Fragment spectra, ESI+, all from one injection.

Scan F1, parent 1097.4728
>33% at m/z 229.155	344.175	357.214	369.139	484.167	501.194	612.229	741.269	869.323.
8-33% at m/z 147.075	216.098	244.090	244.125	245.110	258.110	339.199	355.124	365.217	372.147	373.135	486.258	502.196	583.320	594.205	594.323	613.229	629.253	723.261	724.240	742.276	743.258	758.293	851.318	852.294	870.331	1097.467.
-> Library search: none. No confident formula. Fragments with one fitting formula: 147.075 C5H11N2O3+. Observed at 6.8 min.

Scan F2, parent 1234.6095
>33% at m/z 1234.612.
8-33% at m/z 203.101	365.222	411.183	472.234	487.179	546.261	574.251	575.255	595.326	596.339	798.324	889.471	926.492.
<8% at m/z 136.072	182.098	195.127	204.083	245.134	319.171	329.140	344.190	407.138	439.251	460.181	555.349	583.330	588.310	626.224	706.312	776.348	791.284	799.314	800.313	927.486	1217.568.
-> Ion formula probably C62H88N7O19+. Observed at 7.2 min.
Annotated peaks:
- 1234.612 = C62H88N7O19+ precursor
- 365.222 = C23H29N2O2+
- 319.171 = C11H23N6O5+
- 245.134 = C8H17N6O3+
- 203.101 = C8H15N2O4+
- 136.072 = C3H10N3O3+

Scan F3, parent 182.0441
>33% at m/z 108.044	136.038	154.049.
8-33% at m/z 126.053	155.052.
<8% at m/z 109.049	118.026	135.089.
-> Ion formula probably C8H8NO4+. This spectrum alone may not be enough to confirm it. Observed at 7.7 min.
Annotated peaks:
- 154.049 = C7H8NO3+ (loss of CO)
- 108.044 = C6H6NO+ (loss of C2H2O3)

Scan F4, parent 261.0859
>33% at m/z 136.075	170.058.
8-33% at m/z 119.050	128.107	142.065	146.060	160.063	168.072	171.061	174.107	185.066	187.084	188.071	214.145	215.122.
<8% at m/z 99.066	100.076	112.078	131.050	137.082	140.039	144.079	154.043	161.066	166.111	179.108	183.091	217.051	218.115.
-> Ion formula probably C13H13N2O4+. This scan alone may not settle the call. Observed at 8.1 min.

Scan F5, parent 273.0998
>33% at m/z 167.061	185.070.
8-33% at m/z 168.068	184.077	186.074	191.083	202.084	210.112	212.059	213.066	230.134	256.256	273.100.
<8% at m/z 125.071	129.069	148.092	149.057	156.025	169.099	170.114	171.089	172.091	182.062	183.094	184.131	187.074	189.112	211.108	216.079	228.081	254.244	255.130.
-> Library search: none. Candidate ion formulas, none certain: C11H18N2O4P+, score 0.13. Fragments with one fitting formula: 129.069 C10H9+. Observed at 8.4 min.

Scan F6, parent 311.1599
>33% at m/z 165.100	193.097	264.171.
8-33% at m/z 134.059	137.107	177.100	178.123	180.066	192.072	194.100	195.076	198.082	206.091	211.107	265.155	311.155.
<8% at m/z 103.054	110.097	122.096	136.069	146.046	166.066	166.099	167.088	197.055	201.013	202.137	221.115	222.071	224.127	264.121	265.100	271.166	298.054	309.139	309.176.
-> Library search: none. No confident formula. Neutral losses: CH2O2 to 265.155. Fragments with one fitting formula: 137.107 C8H13N2+, 122.096 C8H12N+, 103.054 C8H7+. Observed at 8.4 min.

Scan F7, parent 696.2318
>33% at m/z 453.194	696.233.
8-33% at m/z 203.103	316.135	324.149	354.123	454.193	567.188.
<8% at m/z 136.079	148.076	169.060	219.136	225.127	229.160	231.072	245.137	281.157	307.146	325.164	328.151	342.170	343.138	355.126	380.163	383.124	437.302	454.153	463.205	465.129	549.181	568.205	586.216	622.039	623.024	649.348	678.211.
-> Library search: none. No confident formula. Neutral losses: C5H7NO3 to 567.188. Fragments with one fitting formula: 169.060 C7H9N2O3+. Observed at 8.6 min.

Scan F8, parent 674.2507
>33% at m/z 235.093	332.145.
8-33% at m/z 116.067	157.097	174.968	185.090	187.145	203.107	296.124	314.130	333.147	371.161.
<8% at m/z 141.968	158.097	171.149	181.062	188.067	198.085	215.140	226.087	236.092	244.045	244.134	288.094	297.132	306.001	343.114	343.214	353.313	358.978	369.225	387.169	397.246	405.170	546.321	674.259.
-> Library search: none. No confident formula. Fragments with one fitting formula: 171.149 C9H19N2O+, 157.097 C7H13N2O2+. Observed at 9.2 min.

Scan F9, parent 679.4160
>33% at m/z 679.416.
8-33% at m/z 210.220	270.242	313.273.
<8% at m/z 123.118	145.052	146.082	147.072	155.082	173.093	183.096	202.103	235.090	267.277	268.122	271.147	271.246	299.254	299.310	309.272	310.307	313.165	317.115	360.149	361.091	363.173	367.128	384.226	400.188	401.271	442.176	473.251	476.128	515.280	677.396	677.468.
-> Ion formula probably C39H60NaO8+. This ion alone may not settle the call. Observed at 9.4 min.

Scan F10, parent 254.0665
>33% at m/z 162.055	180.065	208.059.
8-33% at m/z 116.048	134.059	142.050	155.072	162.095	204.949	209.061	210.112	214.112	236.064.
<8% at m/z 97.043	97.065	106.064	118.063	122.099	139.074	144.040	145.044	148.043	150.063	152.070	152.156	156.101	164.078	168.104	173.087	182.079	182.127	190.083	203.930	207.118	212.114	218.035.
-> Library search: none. Candidate ion formulas, none certain: C11H12NO6+, score 0.53. Top candidate: [M+H]+ of C11H11NO6. Assuming C11H12NO6+: main product ions: 208.059 C10H10NO4+, 180.065 C9H10NO3+, 162.055 C9H8NO2+, 152.070 C8H10NO2+, 134.059 C8H8NO+, 106.064 C7H8N+, 97.065 C6H9O+. Neutral losses: C2H2O3 to 180.065. Observed at 9.8 min.

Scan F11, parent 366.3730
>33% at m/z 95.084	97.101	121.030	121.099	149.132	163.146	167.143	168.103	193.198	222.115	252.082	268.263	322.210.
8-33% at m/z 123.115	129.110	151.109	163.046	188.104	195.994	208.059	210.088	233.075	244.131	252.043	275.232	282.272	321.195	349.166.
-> Ion formula probably C24H48NO+. Much of the strong signal is not assigned to this ion. Observed at 10.2 min.

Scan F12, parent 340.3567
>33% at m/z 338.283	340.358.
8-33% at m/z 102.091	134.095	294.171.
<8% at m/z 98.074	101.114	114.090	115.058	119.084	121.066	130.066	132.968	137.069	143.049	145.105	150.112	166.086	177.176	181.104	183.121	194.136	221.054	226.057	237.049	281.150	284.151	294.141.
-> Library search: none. No confident formula. Fragments with one fitting formula: 102.091 C5H12NO+. Observed at 10.6 min.

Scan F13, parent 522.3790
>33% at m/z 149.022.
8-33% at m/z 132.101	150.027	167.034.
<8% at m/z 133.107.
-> Ion formula probably C30H52NO6+. Observed at 10.6 min.
Annotated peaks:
- 167.034 = C8H7O4+
- 149.022 = C8H5O3+
- 132.101 = C6H14NO2+

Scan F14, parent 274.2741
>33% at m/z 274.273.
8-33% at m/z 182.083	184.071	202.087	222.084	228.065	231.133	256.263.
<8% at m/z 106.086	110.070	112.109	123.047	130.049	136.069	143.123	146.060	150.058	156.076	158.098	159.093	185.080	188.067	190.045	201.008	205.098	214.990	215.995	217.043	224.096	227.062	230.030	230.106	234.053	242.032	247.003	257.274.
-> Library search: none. No confident formula. Neutral losses: H2O to 256.263. Fragments with one fitting formula: 106.086 C4H12NO2+. Observed at 13.1 min.

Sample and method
Organism or sample type: Staphylococcus aureus
MS platform: maXis
Study design: Cutibacterium acnes and Staphylococcus aureus skin bacteria were grown alone and together in BHI medium under anaerobic conditions for several days. Culture supernatants were profiled by LC-MS/MS to find metabolites changed by coculture, alongside medium and analysis blanks.
Time: day 7
Treatment: monoculture
Extract: methanol-water (4:1)
Material: culture supernatant
Strain: JE2
Medium: BHI broth, anaerobic
Project: C.acnes and S.aureus BHI coculture
MassIVE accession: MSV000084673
